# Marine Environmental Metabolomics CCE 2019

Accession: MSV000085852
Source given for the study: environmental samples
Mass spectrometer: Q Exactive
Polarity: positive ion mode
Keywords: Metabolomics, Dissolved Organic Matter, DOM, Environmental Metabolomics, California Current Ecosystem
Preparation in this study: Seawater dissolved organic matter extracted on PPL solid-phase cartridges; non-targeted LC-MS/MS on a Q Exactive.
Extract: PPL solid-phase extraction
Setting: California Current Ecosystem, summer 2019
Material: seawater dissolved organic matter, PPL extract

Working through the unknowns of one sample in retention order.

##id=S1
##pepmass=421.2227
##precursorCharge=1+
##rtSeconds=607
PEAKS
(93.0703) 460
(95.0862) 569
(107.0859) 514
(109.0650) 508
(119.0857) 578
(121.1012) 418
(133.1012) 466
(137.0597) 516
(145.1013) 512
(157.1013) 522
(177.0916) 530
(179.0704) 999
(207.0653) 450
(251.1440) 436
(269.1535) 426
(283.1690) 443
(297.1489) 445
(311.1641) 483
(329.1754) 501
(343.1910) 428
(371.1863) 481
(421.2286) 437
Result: C23H33O7+; most likely C23H32O7 as [M+H]+. No structure assigned.

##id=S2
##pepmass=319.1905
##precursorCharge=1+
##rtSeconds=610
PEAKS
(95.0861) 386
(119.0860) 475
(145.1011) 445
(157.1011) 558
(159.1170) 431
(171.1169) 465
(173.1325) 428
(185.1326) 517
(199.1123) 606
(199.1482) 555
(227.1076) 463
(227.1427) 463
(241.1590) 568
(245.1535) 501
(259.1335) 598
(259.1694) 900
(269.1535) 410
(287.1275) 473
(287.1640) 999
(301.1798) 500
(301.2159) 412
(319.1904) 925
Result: Mass differences fit H2O to 301.1798, C2H4O2 to 259.1694, C6H10O4 to 173.1325. Ion formula C19H27O4+; adduct and structure open.

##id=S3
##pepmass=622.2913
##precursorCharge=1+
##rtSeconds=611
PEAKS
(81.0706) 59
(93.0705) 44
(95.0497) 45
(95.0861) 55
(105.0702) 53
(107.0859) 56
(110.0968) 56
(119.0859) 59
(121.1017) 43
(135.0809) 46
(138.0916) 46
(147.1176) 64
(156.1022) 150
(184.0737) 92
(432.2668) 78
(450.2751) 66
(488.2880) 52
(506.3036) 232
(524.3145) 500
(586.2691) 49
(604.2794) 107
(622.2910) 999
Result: By mass alone: 156.1022 C8H14NO2+, 147.1176 C11H15+, 119.0859 C9H11+.

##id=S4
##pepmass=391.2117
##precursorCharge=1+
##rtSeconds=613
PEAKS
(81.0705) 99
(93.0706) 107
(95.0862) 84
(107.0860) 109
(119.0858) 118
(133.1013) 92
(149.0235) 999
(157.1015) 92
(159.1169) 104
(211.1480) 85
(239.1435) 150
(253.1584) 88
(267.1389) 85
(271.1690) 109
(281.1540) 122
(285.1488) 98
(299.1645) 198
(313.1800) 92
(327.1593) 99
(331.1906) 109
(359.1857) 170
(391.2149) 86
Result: Mass differences fit CH4O to 359.1857, C2H4O2 to 331.1906. C22H31O6+; most likely C22H30O6 as [M+H]+. No structure assigned.

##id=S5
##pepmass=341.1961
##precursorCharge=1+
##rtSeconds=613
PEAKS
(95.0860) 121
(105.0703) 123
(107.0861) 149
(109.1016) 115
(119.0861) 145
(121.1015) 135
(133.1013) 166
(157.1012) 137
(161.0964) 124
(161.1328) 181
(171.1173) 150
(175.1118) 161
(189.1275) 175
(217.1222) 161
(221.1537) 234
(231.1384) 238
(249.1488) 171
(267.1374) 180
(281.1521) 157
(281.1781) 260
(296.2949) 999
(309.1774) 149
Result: Mass differences fit C6H12O6 to 161.1328. Best ion formula, uncertain: C18H29O6+.

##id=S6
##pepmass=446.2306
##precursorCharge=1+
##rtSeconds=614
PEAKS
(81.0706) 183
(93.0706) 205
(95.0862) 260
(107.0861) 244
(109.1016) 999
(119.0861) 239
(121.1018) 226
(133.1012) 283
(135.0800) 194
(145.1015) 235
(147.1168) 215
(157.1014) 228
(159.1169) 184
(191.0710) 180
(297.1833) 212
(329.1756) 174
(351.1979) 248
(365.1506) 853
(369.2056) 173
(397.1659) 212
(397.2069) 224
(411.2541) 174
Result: By mass alone: 133.1012 C10H13+, 109.1016 C8H13+, 95.0862 C7H11+.

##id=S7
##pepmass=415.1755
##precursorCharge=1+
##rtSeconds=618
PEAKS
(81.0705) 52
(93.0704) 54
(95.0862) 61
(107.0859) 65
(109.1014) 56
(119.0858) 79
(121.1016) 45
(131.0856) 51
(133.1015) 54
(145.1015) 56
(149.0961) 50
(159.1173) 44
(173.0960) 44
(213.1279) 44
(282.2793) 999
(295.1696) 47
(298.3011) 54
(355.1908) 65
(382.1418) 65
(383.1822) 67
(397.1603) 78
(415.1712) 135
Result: Best ion formula, uncertain: C23H27O7+. A better scan would help confirm this. Some main peaks are unassigned, so the spectrum may be mixed.

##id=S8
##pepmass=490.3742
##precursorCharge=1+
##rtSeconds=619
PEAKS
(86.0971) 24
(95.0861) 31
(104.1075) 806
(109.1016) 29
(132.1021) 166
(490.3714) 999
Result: By mass alone: 132.1021 C6H14NO2+, 104.1075 C5H14NO+. Ranked ion formulas (unconfirmed): C26H52NO7+, score 0.83.
